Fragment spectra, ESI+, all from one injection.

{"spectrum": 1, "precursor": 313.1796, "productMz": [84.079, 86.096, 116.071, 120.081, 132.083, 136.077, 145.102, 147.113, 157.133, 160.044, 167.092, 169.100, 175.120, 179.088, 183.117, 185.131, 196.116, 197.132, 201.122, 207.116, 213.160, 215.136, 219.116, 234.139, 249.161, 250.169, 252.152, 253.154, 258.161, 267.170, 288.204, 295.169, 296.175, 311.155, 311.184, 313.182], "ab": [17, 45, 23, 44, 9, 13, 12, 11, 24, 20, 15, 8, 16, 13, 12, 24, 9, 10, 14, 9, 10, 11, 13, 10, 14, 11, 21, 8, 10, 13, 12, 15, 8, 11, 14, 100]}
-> Mass differences fit H2O to 295.169. By mass alone: 145.102 C11H13+, 120.081 C8H10N+, 86.096 C5H12N+. Often a marker: 120.081 (phenylalanine immonium), 86.096 (leucine or isoleucine immonium); isomers are possible. Retention 168 s.

{"spectrum": 2, "precursor": 475.2230, "productMz": [86.096, 116.071, 120.080, 136.076, 156.077, 171.077, 183.152, 187.104, 201.125, 215.139, 219.081, 229.154, 230.157, 235.121, 247.072, 253.130, 265.118, 293.111, 300.088, 344.129, 457.214, 472.313, 473.256, 475.222], "ab": [9, 5, 5, 23, 9, 16, 7, 4, 6, 5, 9, 100, 11, 4, 5, 9, 4, 6, 7, 6, 7, 5, 7, 34], "ion": ["C5H12N+", "C5H10NO2+", "C8H10N+", "C8H10NO+", "C6H10N3O2+", "C7H11N2O3+", "", "", "C9H17N2O3+", "C10H19N2O3+", "", "C11H21N2O3+", "", "", "", "", "C13H17N2O4+", "", "", "", "C20H33N4O6S+", "", "", "C20H35N4O7S+ precursor"]}
-> Best ion formula, uncertain: C20H35N4O7S+. (p = 0.58). Retention 169 s.

{"spectrum": 3, "precursor": 342.2384, "productMz": [84.045, 84.079, 86.097, 87.102, 116.069, 116.110, 120.079, 129.108, 130.086, 132.102, 136.076, 156.072, 160.043, 166.064, 167.091, 173.126, 175.121, 183.151, 185.164, 186.166, 199.114, 199.182, 211.146, 213.159, 214.159, 227.138, 227.175, 229.155, 230.159, 231.169, 239.113, 243.138, 245.186, 332.184, 340.696, 342.239], "ab": [7, 4, 60, 4, 15, 3, 4, 6, 4, 7, 12, 4, 8, 4, 5, 6, 4, 19, 21, 3, 5, 15, 20, 52, 6, 23, 21, 72, 12, 12, 6, 4, 11, 4, 5, 100], "ion": ["C4H6NO+", "", "C5H12N+", "", "C5H10NO2+", "", "", "", "C6H12NO2+", "C6H14NO2+", "C8H10NO+", "", "", "C12H8N+", "", "", "", "", "C10H21N2O+", "", "", "C11H23N2O+", "C11H19N2O2+", "C11H21N2O2+", "C15H20N+", "C11H19N2O3+", "C12H23N2O2+", "C11H21N2O3+", "", "C11H23N2O3+", "", "", "C12H25N2O3+", "", "", "C17H32N3O4+ precursor"]}
-> Tentatively diprotin A, CCC(C)C(N)C(=O)N1CCCC1C(=O)NC(C(=O)O)C(C)CC or a related isomer (C17H31N3O4, [M+H]+). Likely class: Carboxylic acids and derivatives. (p = 0.59). Retention 169 s.
Candidates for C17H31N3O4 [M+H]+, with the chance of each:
  diprotin A, CCC(C)C(N)C(=O)N1CCCC1C(=O)NC(C(=O)O)C(C)CC (15%)
  not listed (85%)

{"spectrum": 4, "precursor": 435.2578, "productMz": [86.096, 110.070, 116.072, 120.081, 129.103, 130.085, 136.078, 143.114, 147.110, 154.088, 159.097, 160.042, 171.112, 173.128, 181.051, 185.166, 186.167, 199.108, 200.141, 201.126, 204.137, 213.125, 213.158, 215.139, 227.102, 263.138, 283.139, 318.177, 319.177, 329.182, 329.683, 431.265, 433.218, 433.245, 433.738, 435.256], "ab": [31, 6, 22, 32, 9, 6, 10, 6, 6, 7, 6, 10, 7, 7, 9, 69, 20, 19, 7, 6, 17, 7, 43, 24, 16, 15, 8, 24, 6, 100, 35, 9, 17, 23, 6, 15], "ion": ["C5H12N+", "C3H9N3Na+", "C5H10NO2+", "C8H10N+", "C6H13N2O+", "", "", "", "", "C8H12NO2+", "", "", "", "C8H17N2O2+", "", "C10H21N2O+", "", "C9H15N2O3+", "", "", "", "", "", "", "", "", "", "C15H25N3NaO3+", "", "", "", "", "", "", "", "C20H36N4NaO5+ precursor"]}
-> Best ion formula, uncertain: C20H36N4NaO5+. Another ion of the same compound would help confirm this. (p = 0.63). Retention 170 s.

{"spectrum": 5, "precursor": 344.2542, "productMz": [84.045, 84.079, 86.096, 87.101, 101.070, 110.074, 116.071, 116.104, 120.080, 129.102, 132.104, 136.075, 183.150, 185.165, 186.168, 187.147, 199.145, 199.182, 200.184, 211.145, 213.160, 214.163, 215.140, 227.140, 227.176, 228.144, 229.123, 229.155, 230.158, 231.172, 233.152, 245.184, 342.180, 342.238, 342.690, 344.253], "ab": [7, 9, 73, 5, 9, 7, 17, 6, 5, 7, 22, 5, 25, 60, 8, 14, 10, 33, 8, 24, 79, 18, 28, 32, 68, 7, 6, 65, 9, 13, 14, 22, 8, 100, 6, 40], "ion": ["C4H6NO+", "", "C5H12N+", "", "C4H9N2O+", "", "C5H10NO2+", "", "C8H10N+", "C6H13N2O+", "", "C8H10NO+", "C10H19N2O+", "C10H21N2O+", "", "C14H19+", "C10H19N2O2+", "C11H23N2O+", "", "C11H19N2O2+", "C11H21N2O2+", "", "C10H19N2O3+", "C11H19N2O3+", "C12H23N2O2+", "", "", "C11H21N2O3+", "", "C11H23N2O3+", "C15H21O2+", "", "", "", "", "C17H34N3O4+ precursor"]}
-> Likely formula C17H33N3O4 ([M+H]+, ion C17H34N3O4+). (p = 0.98). Retention 171 s.

{"spectrum": 6, "precursor": 191.0822, "productMz": [85.039, 86.094, 87.101, 91.053, 103.056, 104.051, 106.067, 110.072, 111.083, 113.036, 114.037, 117.056, 118.065, 119.051, 120.090, 132.103, 133.098, 134.036, 134.058, 145.077, 146.060, 148.127, 149.072, 150.072, 152.096, 163.086, 163.118, 168.052, 172.124, 173.070, 173.117, 174.057, 174.100, 175.026, 182.154, 191.082], "ab": [3, 1, 1, 2, 1, 5, 3, 1, 1, 8, 1, 1, 10, 1, 1, 1, 1, 1, 2, 1, 14, 1, 9, 1, 1, 5, 1, 1, 1, 1, 1, 1, 1, 1, 1, 100], "ion": ["C3H5N2O+", "", "", "C7H7+", "C8H7+", "C7H6N+", "", "", "", "C4H5N2O2+", "", "", "C8H8N+", "", "", "", "", "", "", "C9H9N2+", "C9H8NO+", "", "C8H9N2O+", "", "", "C9H11N2O+", "", "", "", "C10H9N2O+", "", "", "", "", "", "C10H11N2O2+ precursor"]}
-> Likely formula C10H10N2O2 ([M+H]+, ion C10H11N2O2+). (p = 0.71). Retention 173 s.

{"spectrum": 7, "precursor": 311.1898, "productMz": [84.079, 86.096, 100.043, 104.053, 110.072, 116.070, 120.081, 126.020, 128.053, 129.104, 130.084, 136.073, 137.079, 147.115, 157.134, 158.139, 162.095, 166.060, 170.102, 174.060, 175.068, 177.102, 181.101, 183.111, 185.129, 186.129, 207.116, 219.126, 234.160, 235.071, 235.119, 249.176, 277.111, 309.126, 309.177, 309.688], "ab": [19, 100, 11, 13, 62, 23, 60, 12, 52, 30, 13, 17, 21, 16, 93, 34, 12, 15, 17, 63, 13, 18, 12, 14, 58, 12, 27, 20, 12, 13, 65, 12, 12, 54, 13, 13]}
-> By mass alone: 120.081 C8H10N+, 116.070 C5H10NO2+, 86.096 C5H12N+. Often a marker: 120.081 (phenylalanine immonium), 86.096 (leucine or isoleucine immonium); isomers are possible. Retention 177 s.

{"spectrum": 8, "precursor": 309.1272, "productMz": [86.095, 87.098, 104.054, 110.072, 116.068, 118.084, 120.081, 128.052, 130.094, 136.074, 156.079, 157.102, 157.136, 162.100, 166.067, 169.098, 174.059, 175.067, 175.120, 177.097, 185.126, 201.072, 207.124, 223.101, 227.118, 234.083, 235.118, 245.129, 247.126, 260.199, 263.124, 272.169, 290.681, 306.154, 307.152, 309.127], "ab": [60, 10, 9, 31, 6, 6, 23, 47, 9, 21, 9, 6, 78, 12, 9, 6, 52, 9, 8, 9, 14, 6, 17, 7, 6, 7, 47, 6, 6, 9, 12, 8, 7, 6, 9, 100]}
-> By mass alone: 157.102 C12H13+, 120.081 C8H10N+, 86.095 C5H12N+. Often a marker: 120.081 (phenylalanine immonium), 86.095 (leucine or isoleucine immonium); isomers are possible. Retention 178 s.

{"spectrum": 9, "precursor": 200.1292, "productMz": [83.062, 84.082, 85.067, 86.098, 87.100, 105.070, 110.073, 110.105, 111.073, 112.083, 116.070, 117.074, 121.038, 122.072, 124.113, 129.038, 130.036, 132.111, 142.107, 143.121, 147.121, 153.090, 158.104, 166.059, 170.065, 172.125, 173.071, 175.123, 176.122, 192.134, 193.109, 200.128], "ab": [13, 27, 10, 60, 11, 13, 45, 7, 10, 17, 76, 8, 9, 9, 8, 8, 11, 15, 8, 8, 11, 10, 8, 16, 12, 12, 12, 9, 9, 8, 8, 100], "ion": ["", "C5H10N+", "", "C5H12N+", "", "C8H9+", "", "", "", "", "C5H10NO2+", "", "", "", "C8H14N+", "", "", "", "", "", "", "C9H13O2+", "", "", "", "", "", "", "", "", "", "C10H18NO3+ precursor"]}
-> Likely formula C10H17NO3 ([M+H]+, ion C10H18NO3+). Likely class: Carboxylic acids and derivatives. (p = 0.85). Retention 179 s.

{"spectrum": 10, "precursor": 242.1394, "productMz": [83.049, 84.046, 86.097, 103.098, 106.064, 110.073, 111.072, 112.083, 116.066, 130.052, 132.013, 136.078, 139.113, 143.062, 146.076, 147.111, 159.105, 160.043, 167.058, 167.106, 168.115, 175.119, 186.084, 195.968, 209.132, 215.137, 227.101, 227.170, 233.141, 242.140], "ab": [19, 8, 48, 8, 19, 29, 8, 8, 8, 7, 8, 12, 43, 9, 7, 23, 8, 15, 8, 100, 19, 8, 8, 8, 12, 9, 10, 11, 7, 43], "ion": ["C5H7O+", "C4H6NO+", "C5H12N+", "", "C7H8N+", "", "", "", "", "", "", "", "C9H15O+", "", "", "", "", "", "", "C10H15O2+", "", "", "", "", "", "", "", "", "", "C12H20NO4+ precursor"]}
-> Best ion formula, uncertain: C12H20NO4+. Likely class: Carboxylic acids and derivatives. (p = 0.62). Retention 180 s.

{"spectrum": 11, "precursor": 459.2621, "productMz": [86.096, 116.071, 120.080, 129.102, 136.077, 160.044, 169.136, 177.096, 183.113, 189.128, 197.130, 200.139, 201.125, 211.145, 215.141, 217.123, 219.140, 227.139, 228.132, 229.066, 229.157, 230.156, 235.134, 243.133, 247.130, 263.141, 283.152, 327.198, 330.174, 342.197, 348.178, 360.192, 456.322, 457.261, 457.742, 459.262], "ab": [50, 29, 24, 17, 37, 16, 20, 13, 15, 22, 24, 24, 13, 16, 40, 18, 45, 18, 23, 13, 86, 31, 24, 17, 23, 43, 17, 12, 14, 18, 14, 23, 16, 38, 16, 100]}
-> By mass alone: 116.071 C5H10NO2+, 86.096 C5H12N+. Often a marker: 86.096 (leucine or isoleucine immonium); isomers are possible. Retention 181 s.

{"spectrum": 12, "precursor": 297.1808, "productMz": [84.042, 84.080, 85.010, 86.096, 87.055, 102.037, 102.055, 110.070, 112.083, 114.042, 116.070, 120.080, 126.028, 129.102, 133.087, 146.095, 154.122, 160.042, 161.038, 163.110, 166.085, 173.132, 177.054, 182.119, 183.116, 183.147, 195.093, 201.125, 205.056, 213.127, 235.108, 261.154, 271.129, 278.140, 287.179, 295.111], "ab": [6, 8, 5, 26, 5, 12, 5, 7, 5, 5, 11, 13, 7, 11, 7, 5, 56, 11, 5, 5, 8, 8, 11, 100, 6, 5, 6, 6, 5, 6, 5, 5, 6, 13, 6, 16], "ion": ["", "C5H10N+", "", "C5H12N+", "C3H7N2O+", "", "C4H8NO2+", "", "", "", "C5H10NO2+", "C8H10N+", "", "C6H13N2O+", "", "", "C9H16NO+", "", "", "", "C9H12NO2+", "C13H17+", "", "C10H16NO2+", "C14H15+", "", "C13H11N2+", "C9H17N2O3+", "", "", "C12H15N2O3+", "", "", "", "", ""]}
-> Best ion formula, uncertain: C15H25N2O4+. (p = 0.63). Retention 181 s.

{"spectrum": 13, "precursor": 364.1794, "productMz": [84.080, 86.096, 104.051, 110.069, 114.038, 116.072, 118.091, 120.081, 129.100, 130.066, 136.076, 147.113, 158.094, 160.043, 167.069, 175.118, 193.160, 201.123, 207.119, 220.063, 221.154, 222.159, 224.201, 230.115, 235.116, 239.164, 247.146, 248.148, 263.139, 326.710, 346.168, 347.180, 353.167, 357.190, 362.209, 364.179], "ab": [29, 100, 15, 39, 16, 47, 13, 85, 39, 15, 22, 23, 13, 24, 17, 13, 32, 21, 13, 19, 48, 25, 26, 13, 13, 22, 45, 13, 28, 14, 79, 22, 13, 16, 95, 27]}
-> Mass differences fit H2O to 346.168. By mass alone: 130.066 C9H8N+, 120.081 C8H10N+, 116.072 C5H10NO2+, 104.051 C7H6N+, 86.096 C5H12N+, 84.080 C5H10N+. Often a marker: 120.081 (phenylalanine immonium), 86.096 (leucine or isoleucine immonium), 84.080 (lysine or pipecolate immonium); isomers are possible. Retention 181 s.

{"spectrum": 14, "precursor": 439.2545, "productMz": [85.029, 86.096, 116.071, 120.080, 127.087, 136.075, 143.118, 147.112, 156.081, 158.094, 160.043, 183.149, 197.129, 199.185, 201.066, 201.124, 207.122, 209.130, 211.144, 213.127, 215.138, 227.112, 227.140, 229.120, 229.155, 230.156, 235.107, 277.157, 300.159, 322.213, 324.189, 326.205, 436.759, 437.216, 437.274, 437.747], "ab": [7, 43, 100, 28, 10, 17, 8, 13, 7, 7, 7, 14, 9, 8, 7, 16, 9, 13, 18, 7, 26, 8, 12, 19, 50, 7, 7, 7, 7, 11, 17, 10, 13, 17, 38, 17], "ion": ["C4H5O2+", "C5H12N+", "C5H10NO2+", "C8H10N+", "C6H11N2O+", "", "C7H15N2O+", "C6H15N2O2+", "C11H10N+", "", "", "C10H19N2O+", "C10H17N2O2+", "", "C11H9N2O2+", "C9H17N2O3+", "", "C11H17N2O2+", "C11H19N2O2+", "C15H17O+", "C10H19N2O3+", "", "C11H19N2O3+", "C10H17N2O4+", "C11H21N2O3+", "", "C12H15N2O3+", "", "C18H22NO3+", "C17H28N3O3+", "", "C16H28N3O4+", "", "", "", ""]}
-> Best ion formula, uncertain: C21H35N4O6+. Another ion of the same compound would help confirm this. (p = 0.57). Retention 182 s.

{"spectrum": 15, "precursor": 376.2239, "productMz": [84.044, 84.081, 86.096, 103.053, 104.052, 116.070, 120.080, 129.102, 130.083, 132.102, 136.075, 147.116, 157.129, 172.115, 173.127, 175.120, 185.165, 197.128, 199.185, 213.158, 215.137, 217.137, 229.154, 231.115, 243.135, 244.167, 245.129, 260.199, 261.161, 356.156, 365.207, 373.217, 374.166, 374.209, 374.708, 376.221], "ab": [24, 22, 100, 12, 13, 81, 91, 16, 16, 13, 25, 17, 16, 12, 12, 19, 23, 18, 12, 13, 12, 51, 29, 20, 26, 27, 43, 17, 18, 15, 16, 12, 23, 34, 20, 66], "ion": ["C4H6NO+", "C5H10N+", "C5H12N+", "C8H7+", "", "C5H10NO2+", "C8H10N+", "C6H13N2O+", "", "C6H14NO2+", "C8H10NO+", "C11H15+", "", "", "", "", "C10H21N2O+", "C10H17N2O2+", "", "", "", "", "C11H21N2O3+", "C13H15N2O2+", "C11H19N2O4+", "C11H22N3O3+", "C14H17N2O2+", "", "C15H21N2O2+", "", "", "", "", "", "", "C20H30N3O4+ precursor"]}
-> Likely formula C20H29N3O4 ([M+H]+, ion C20H30N3O4+). This scan alone may not settle the call. (p = 0.74). Retention 183 s.
Candidates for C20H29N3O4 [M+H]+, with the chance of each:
  Ile-Phe-Pro, CCC(C)C(N)C(=O)NC(Cc1ccccc1)C(=O)N1CCCC1C(=O)O (10%)
  Leu-Phe-Pro, CC(C)CC(N)C(=O)NC(Cc1ccccc1)C(=O)N1CCCC1C(=O)O (10%)
  Phe-Leu-Pro, CC(C)CC(NC(=O)C(N)Cc1ccccc1)C(=O)N1CCCC1C(=O)O (7%)
  Phe-Ile-Pro, CCC(C)C(NC(=O)C(N)Cc1ccccc1)C(=O)N1CCCC1C(=O)O (6%)
  Phe-Pro-Ile, CCC(C)C(NC(=O)C1CCCN1C(=O)C(N)Cc1ccccc1)C(=O)O (5%)
  not listed (62%)

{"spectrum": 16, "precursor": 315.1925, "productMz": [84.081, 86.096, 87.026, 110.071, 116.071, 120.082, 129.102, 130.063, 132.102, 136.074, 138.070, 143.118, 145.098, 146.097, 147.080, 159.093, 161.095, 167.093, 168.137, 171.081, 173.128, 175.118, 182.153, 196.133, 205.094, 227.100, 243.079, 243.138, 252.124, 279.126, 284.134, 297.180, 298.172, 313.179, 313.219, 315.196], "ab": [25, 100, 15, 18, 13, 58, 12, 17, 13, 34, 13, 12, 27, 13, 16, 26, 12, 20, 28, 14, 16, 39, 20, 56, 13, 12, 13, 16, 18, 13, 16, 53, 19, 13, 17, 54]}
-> Candidate ion formulas, none certain: C15H27N2O5+ (score 0.82, explains 82%). Top candidate: [M+H]+ of C15H26N2O5. If C15H27N2O5+: main product ions: 297.180 C15H25N2O4+, 252.124 C13H18NO4+, 196.133 C11H18NO2+, 182.153 C11H20NO+, 173.128 C8H17N2O2+, 171.081 C12H11O+, 168.137 C10H18NO+, 167.093 C6H15O5+, 161.095 C11H13O+, 159.093 C10H11N2+, 147.080 C10H11O+, 146.097 C10H12N+, 145.098 C6H13N2O2+, 143.118 C7H15N2O+, 136.074 C8H10NO+, 132.102 C6H14NO2+, 129.102 C6H13N2O+, 120.082 C8H10N+, 116.071 C5H10NO2+, 86.096 C5H12N+, 84.081 C5H10N+. Retention 187 s.

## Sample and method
Species: Mus musculus
MS platform: maXis
Material: feces
Antibiotics: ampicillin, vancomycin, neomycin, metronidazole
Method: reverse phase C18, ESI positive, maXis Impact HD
Extract: ethanol-water (9:1)
Treatment: high-fat diet
Strain: C57Bl/6
Genotype: Iga knockout
Health: NASH, obesity, HCC, no IgA, ABX
Time: 11 months
Study: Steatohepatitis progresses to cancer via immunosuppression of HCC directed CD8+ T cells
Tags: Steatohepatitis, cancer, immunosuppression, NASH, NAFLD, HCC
